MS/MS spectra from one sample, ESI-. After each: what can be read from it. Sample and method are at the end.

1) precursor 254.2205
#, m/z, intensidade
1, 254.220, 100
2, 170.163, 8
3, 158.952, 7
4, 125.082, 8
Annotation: Ion formula probably C16H29O2-. What was isolated is the M+1 isotope of that ion. Observed at 475 s. CE 40.

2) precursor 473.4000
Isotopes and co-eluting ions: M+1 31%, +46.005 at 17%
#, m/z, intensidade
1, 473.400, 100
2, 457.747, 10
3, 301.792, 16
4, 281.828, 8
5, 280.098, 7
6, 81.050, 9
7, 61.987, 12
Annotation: Ion formula probably C31H53O3-. This scan alone may not settle the call. Observed at 476 s. CE 40.

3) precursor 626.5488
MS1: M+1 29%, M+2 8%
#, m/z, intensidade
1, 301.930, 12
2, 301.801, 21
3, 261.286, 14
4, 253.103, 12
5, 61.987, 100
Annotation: Reads as inorganic or metal-containing ion. Estimated probability 0.65. Observed at 476 s. CE 40.

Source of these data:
MS platform: Thermo Q Exactive HF hybrid Orbitrap
Study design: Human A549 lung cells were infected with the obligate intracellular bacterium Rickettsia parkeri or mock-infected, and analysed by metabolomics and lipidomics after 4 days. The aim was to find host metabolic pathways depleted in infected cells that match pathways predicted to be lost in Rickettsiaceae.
Run type: blank
Project: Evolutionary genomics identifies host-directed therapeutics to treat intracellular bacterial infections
